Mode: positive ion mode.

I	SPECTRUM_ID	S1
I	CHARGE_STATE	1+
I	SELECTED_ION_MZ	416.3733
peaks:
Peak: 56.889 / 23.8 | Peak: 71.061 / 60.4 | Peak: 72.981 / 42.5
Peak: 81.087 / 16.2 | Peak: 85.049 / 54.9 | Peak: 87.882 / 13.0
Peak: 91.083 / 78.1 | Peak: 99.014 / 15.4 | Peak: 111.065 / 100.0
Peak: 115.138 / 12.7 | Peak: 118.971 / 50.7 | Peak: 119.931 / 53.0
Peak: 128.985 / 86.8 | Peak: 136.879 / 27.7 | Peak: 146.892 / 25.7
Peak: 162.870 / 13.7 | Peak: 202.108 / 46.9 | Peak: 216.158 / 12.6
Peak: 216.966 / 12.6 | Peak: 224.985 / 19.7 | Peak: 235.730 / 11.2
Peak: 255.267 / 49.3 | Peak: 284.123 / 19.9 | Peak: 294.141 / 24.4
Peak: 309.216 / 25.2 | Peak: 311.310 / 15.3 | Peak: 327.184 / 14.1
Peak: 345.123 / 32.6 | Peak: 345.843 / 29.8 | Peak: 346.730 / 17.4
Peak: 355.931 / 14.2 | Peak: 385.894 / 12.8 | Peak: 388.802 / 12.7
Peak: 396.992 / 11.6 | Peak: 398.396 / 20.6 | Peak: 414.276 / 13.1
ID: Tentative composition C24H50NO4+. Some main peaks are unassigned, so the spectrum may be mixed. It comes off at 57.8 min.

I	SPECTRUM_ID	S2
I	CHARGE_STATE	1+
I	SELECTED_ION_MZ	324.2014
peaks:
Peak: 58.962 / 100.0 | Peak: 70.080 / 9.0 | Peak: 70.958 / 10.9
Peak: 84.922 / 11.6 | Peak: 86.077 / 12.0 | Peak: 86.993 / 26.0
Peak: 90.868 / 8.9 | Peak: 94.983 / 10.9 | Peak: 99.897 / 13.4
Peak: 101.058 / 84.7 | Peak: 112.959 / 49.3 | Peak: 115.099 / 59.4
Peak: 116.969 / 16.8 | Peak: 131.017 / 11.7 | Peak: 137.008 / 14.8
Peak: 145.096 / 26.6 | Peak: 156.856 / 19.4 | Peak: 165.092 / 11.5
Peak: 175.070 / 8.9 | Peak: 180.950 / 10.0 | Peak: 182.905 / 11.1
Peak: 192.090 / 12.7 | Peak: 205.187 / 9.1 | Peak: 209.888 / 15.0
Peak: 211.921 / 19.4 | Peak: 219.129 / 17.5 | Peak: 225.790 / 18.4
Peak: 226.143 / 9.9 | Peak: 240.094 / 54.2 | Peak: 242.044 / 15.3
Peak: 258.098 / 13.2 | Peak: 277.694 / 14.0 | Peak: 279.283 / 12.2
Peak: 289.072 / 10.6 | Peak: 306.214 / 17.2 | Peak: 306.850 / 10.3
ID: Tentative composition C14H30NO7+. Another ion of the same compound would help confirm this. It comes off at 57.8 min.

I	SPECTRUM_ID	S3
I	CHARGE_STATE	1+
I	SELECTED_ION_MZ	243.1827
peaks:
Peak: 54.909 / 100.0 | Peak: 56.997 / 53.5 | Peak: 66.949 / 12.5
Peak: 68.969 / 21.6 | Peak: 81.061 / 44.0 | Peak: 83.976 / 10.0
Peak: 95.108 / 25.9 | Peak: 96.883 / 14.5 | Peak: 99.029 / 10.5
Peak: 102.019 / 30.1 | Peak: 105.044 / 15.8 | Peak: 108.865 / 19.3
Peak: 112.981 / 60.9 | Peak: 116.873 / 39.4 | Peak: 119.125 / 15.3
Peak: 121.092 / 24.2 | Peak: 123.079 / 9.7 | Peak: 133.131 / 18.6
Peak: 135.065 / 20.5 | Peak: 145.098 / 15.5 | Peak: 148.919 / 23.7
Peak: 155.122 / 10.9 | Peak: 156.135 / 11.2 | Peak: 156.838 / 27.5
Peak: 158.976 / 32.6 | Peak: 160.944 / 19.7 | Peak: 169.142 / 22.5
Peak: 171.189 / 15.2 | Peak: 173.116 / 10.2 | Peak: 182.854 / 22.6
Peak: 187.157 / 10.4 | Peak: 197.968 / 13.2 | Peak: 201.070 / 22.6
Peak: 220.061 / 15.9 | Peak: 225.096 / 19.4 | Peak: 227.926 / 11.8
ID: Unknown. It comes off at 57.8 min.

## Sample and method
Source: Homo sapiens
Mass spectrometer: Orbitrap Eclipse
Study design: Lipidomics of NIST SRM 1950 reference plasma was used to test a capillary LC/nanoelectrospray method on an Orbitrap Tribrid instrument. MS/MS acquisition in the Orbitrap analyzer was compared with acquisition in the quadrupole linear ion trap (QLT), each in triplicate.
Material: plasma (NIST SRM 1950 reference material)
Method: MS/MS in quadrupole linear ion trap
Title: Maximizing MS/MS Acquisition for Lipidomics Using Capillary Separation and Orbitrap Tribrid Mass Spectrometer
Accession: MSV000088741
